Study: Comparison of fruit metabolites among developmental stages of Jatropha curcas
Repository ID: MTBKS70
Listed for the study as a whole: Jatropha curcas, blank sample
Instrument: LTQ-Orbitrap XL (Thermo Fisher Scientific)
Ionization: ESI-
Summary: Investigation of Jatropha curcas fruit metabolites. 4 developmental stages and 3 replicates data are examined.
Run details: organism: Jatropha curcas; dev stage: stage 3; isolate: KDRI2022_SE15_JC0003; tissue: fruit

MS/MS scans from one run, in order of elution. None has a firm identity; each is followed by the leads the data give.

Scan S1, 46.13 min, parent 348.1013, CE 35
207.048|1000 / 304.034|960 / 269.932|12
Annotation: Tentatively Ampicillin, CC1(C)SC2C(NC(=O)C(N)c3ccccc3)C(=O)N2C1C(=O)O or a related isomer (C16H19N3O4S, [M-H]-). This scan alone may not settle the call.
Assigned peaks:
- m/z 207.048 C11H11O2S-
Ranked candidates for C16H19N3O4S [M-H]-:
- Ampicillin, CC1(C)SC2C(NC(=O)C(N)c3ccccc3)C(=O)N2C1C(=O)O, p=54%
- Penicillin T, CC1(C)SC2C(NC(=O)Cc3ccc(N)cc3)C(=O)N2C1C(=O)O, p=4%
- none of these, p=42%

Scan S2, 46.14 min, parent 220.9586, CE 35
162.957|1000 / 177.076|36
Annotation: The ion is C8H5Cl2O3-. What was isolated is the M+2 isotope of that ion.

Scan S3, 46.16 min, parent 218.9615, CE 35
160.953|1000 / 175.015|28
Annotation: The ion is C8H5Cl2O3-. Some main peaks are unassigned, so the spectrum may be mixed.

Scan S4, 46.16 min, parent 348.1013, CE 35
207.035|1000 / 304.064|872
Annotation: Tentatively Ampicillin, CC1(C)SC2C(NC(=O)C(N)c3ccccc3)C(=O)N2C1C(=O)O or a related isomer (C16H19N3O4S, [M-H]-). This scan alone may not settle the call.
Assigned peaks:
- m/z 304.064 C15H14NO4S- loss of CH4N2
Ranked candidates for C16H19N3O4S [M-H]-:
- Ampicillin, CC1(C)SC2C(NC(=O)C(N)c3ccccc3)C(=O)N2C1C(=O)O, p=56%
- CC1(C)SC2CN(NC(=O)Cc3ccccc3)C(=O)N2C1C(=O)O, p=6%
- Penicillin T, CC1(C)SC2C(NC(=O)Cc3ccc(N)cc3)C(=O)N2C1C(=O)O, p=6%
- cephradine, CC1=C(C(=O)O)N2C(=O)C(NC(=O)C(N)C3=CCC=CC3)C2SC1, p=4%
- none of these, p=28%

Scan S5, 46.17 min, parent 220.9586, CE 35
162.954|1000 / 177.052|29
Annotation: The ion is C8H5Cl2O3-. What was isolated is the M+2 isotope of that ion.

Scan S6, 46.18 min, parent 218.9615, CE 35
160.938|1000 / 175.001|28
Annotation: The ion is C8H5Cl2O3-. This scan alone may not settle the call. Some main peaks are unassigned, so the spectrum may be mixed.

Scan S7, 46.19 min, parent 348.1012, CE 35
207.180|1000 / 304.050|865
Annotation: Best ion formula, uncertain: C16H18N3O4S-. This scan alone may not settle the call. Some main peaks are unassigned, so the spectrum may be mixed.

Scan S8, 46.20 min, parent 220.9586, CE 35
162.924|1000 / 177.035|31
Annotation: Best ion formula, uncertain: C8H5Cl2O3-. What was isolated is the M+2 isotope of that ion.
